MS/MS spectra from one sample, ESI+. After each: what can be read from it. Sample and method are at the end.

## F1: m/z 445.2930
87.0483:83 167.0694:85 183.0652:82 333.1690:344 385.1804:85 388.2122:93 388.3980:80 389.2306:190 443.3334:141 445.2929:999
Best ion formula, uncertain: C25H42NaO5+. Another ion of the same compound would help confirm this. RT 9.0 min.

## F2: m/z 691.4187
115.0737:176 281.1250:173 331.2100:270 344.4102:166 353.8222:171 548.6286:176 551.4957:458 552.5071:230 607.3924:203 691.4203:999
Composition C40H60NaO8+; not identified further. Another ion of the same compound would help confirm this. RT 9.3 min.

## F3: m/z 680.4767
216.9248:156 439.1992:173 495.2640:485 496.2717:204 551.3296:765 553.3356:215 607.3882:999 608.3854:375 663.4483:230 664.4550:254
Best ion formula, uncertain: C42H67NO4P+. A better scan would help confirm this. RT 9.3 min.
Peak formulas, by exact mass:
  439.1992 C26H32O4P+
  495.2640 C30H40O4P+
  551.3296 C34H48O4P+
  607.3882 C38H56O4P+ (loss of C4H11N)
  608.3854 C37H55NO4P+ (loss of C5H12)
  663.4483 C42H64O4P+ (loss of NH3)

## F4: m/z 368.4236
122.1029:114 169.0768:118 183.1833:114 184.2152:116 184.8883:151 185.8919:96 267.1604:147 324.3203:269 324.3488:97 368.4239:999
Best ion formula, uncertain: C25H54N+. A better scan would help confirm this. Much of the strong signal is not assigned to this ion. RT 9.3 min.

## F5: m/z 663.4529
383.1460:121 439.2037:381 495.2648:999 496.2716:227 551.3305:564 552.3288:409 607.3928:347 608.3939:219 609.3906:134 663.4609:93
[M+H]+ of C42H63O4P; best candidate, uncertain: Tris(2,4-di-tert-butylphenyl)phosphate, CC(C)(C)c1ccc(OP(=O)(Oc2ccc(C(C)(C)C)cc2C(C)(C)C)Oc2ccc(C(C)(C)C)cc2C(C)(C)C)c(C(C)(C)C)c1. RT 9.3 min.
Possible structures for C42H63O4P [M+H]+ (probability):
  Tris(2,4-di-tert-butylphenyl)phosphate, CC(C)(C)c1ccc(OP(=O)(Oc2ccc(C(C)(C)C)cc2C(C)(C)C)Oc2ccc(C(C)(C)C)cc2C(C)(C)C)c(C(C)(C)C)c1, p=0.55
  none of these, p=0.45
Peak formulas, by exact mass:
  439.2037 C26H32O4P+
  495.2648 C30H40O4P+
  551.3305 C34H48O4P+
  607.3928 C38H56O4P+ (loss of C4H8)

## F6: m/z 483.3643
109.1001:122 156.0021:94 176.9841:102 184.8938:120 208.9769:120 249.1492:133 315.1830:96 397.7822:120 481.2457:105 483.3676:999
Best ion formula, uncertain: C26H52NaO6+. Another ion of the same compound would help confirm this. RT 9.7 min.

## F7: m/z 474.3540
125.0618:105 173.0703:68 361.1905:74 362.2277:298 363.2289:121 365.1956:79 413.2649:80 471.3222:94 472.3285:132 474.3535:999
Best ion formula, uncertain: C29H48NO4+. A better scan would help confirm this. RT 9.8 min.

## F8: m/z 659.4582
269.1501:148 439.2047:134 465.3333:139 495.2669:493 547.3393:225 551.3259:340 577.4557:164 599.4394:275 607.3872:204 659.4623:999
Composition C36H64N2NaO7+; not identified further. A better scan would help confirm this. RT 9.8 min.

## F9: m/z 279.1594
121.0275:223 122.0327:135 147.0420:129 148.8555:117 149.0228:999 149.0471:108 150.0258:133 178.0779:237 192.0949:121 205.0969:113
C16H23O4+; most likely C16H22O4 as [M+H]+. No structure assigned. RT 9.8 min.
Possible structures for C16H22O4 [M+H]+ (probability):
  Dibutyl phthalate, CCCCOC(=O)c1ccccc1C(=O)OCCCC, p=0.29
  Diisobutyl phthalate, CC(C)COC(=O)c1ccccc1C(=O)OCC(C)C, p=0.04
  none of these, p=0.67
Peak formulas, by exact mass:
  121.0275 C7H5O2+
  149.0228 C8H5O3+

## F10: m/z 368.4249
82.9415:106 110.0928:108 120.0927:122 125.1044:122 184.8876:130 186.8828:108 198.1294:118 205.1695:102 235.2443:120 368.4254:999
Best ion formula, uncertain: C25H54N+. A better scan would help confirm this. RT 9.9 min.

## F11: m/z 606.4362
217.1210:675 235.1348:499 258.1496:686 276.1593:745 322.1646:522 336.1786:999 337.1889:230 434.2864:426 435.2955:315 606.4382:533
Formula candidates: C35H60NO7+ (score 0.53, explains 89%). Under C35H60NO7+: fragments: 434.2864 C25H40NO5+, 336.1786 C18H26NO5+, 322.1646 C17H24NO5+, 276.1593 C16H22NO3+, 258.1496 C16H20NO2+, 217.1210 C14H17O2+. RT 10.0 min.

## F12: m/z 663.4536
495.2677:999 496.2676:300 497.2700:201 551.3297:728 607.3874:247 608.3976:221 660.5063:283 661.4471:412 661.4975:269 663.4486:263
[M+H]+ of C42H63O4P; a weak lead is Tris(2,4-di-tert-butylphenyl)phosphate, CC(C)(C)c1ccc(OP(=O)(Oc2ccc(C(C)(C)C)cc2C(C)(C)C)Oc2ccc(C(C)(C)C)cc2C(C)(C)C)c(C(C)(C)C)c1 or something close to it. Much of the strong signal is not assigned to this ion. RT 10.0 min.

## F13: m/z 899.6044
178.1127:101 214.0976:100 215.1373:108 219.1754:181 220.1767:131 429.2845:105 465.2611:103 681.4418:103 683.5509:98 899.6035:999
Best ion formula, uncertain: C56H83O9+. Another ion of the same compound would help confirm this. RT 10.2 min.

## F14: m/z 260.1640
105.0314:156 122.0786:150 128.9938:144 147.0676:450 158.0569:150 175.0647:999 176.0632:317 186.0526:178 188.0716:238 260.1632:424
Best ion formula, uncertain: C16H22NO2+. Much of the strong signal is not assigned to this ion. RT 10.3 min.

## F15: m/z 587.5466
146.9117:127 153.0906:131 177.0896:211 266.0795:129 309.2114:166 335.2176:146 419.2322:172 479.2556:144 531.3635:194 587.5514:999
Best ion formula, uncertain: C36H72N2NaO2+. Another ion of the same compound would help confirm this. RT 10.3 min.

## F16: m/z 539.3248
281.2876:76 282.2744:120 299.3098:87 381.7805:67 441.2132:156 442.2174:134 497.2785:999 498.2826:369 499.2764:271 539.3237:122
C31H49NaO4P+; most likely C31H49O4P as [M+Na]+. No structure assigned. Another ion of the same compound would help confirm this. RT 10.4 min.
Peak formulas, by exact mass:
  441.2132 C24H35NaO4P+ (loss of C7H14)
  497.2785 C28H43NaO4P+ (loss of C3H6)
  539.3237 precursor

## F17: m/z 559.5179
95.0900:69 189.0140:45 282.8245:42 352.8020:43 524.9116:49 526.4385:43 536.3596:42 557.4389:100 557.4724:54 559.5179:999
Best ion formula, uncertain: C34H68N2NaO2+. Another ion of the same compound would help confirm this. RT 10.5 min.

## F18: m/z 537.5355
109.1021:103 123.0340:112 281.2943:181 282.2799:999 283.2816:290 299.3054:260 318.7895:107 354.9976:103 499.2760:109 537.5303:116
Best ion formula, uncertain: C34H69N2O2+. RT 10.5 min.
Possible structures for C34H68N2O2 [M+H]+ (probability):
  N-[2-(hexadecanoylamino)ethyl]hexadecanamide, CCCCCCCCCCCCCCCC(=O)NCCNC(=O)CCCCCCCCCCCCCCC, p=0.30
  2-hexyl-N-[2-(2-hexyldecanoylamino)ethyl]decanamide, CCCCCCCCC(CCCCCC)C(=O)NCCNC(=O)C(CCCCCC)CCCCCCCC, p=0.03
  none of these, p=0.67
Peak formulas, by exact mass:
  109.1021 C8H13+
  281.2943 C18H37N2+
  282.2799 C18H36NO+
  299.3054 C18H39N2O+
  537.5303 precursor

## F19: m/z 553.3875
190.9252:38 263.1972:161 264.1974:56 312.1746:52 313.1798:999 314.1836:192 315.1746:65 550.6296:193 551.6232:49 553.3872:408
Best ion formula, uncertain: C30H58NaO5S+. RT 10.9 min.
Possible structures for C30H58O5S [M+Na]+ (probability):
  Didodecyl 3,3'-sulphinylbispropionate, CCCCCCCCCCCCOC(=O)CC[S+]([O-])CCC(=O)OCCCCCCCCCCCC, p=0.37
  none of these, p=0.63
Peak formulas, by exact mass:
  263.1972 C15H28NaO2+
  553.3872 precursor

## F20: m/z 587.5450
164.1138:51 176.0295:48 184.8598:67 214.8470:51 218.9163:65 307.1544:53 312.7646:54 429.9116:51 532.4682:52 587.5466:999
Best ion formula, uncertain: C36H72N2NaO2+. Another ion of the same compound would help confirm this. RT 10.9 min.

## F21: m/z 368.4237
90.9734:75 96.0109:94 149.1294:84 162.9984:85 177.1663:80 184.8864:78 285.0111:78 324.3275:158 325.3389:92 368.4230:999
Best ion formula, uncertain: C25H54N+. A better scan would help confirm this. RT 11.0 min.

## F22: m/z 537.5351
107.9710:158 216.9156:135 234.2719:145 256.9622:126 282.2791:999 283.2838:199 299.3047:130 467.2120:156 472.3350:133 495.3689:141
Best ion formula, uncertain: C34H69N2O2+. RT 11.1 min.

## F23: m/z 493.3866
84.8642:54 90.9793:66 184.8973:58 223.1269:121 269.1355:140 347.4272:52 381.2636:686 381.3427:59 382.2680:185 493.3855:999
Best ion formula, uncertain: C28H54NaO5+. A better scan would help confirm this. RT 11.4 min.

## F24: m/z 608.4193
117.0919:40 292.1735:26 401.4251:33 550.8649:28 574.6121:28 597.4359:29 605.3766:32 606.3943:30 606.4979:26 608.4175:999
Best ion formula, uncertain: C36H60NNaO3P+. Another ion of the same compound would help confirm this. RT 11.8 min.

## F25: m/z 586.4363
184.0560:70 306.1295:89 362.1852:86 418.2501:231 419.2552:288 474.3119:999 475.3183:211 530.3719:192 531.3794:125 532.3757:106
C36H61NO3P+; most likely C36H60NO3P as [M+H]+. No structure assigned. Likely class: Benzene and substituted derivatives. RT 11.8 min.
Possible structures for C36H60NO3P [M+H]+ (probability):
  CCCCN(CCCC)P(=O)(Oc1ccc(C(C)(C)C)cc1C(C)(C)C)Oc1ccc(C(C)(C)C)cc1C(C)(C)C (in silico), p=0.11
  CC(C)(C)c1cc(C(C)(C)C)c(OP(N)(=O)Oc2c(C(C)(C)C)cc(C(C)(C)C)cc2C(C)(C)C)c(C(C)(C)C)c1 (in silico), p=0.03
  none of these, p=0.86
Peak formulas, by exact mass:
  362.1852 C20H29NO3P+
  418.2501 C24H37NO3P+
  474.3119 C28H45NO3P+
  530.3719 C32H53NO3P+ (loss of C4H8)

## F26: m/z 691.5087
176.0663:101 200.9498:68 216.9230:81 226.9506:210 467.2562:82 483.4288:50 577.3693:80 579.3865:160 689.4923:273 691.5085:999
Best ion formula, uncertain: C39H72NaO8+. Another ion of the same compound would help confirm this. RT 12.4 min.

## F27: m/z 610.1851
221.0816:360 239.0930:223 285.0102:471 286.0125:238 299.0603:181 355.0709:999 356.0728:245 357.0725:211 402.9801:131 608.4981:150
Unknown. RT 12.6 min.

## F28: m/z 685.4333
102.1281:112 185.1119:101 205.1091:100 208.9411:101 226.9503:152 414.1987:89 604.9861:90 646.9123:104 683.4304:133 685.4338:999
Composition C42H63NaO4P+; not identified further. Another ion of the same compound would help confirm this. RT 12.9 min.

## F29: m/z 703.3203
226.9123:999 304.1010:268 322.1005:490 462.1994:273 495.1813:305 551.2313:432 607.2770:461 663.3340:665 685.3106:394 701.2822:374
Mass differences fit H2O to 685.3106. RT 13.0 min.

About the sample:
Organism listed for the study: Homo sapiens
MS platform: maXis
Preparation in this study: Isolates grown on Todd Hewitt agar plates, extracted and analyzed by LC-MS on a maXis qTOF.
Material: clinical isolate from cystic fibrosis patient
Medium: Todd Hewitt agar
Study: CF Strains Todd Hewitt Agar
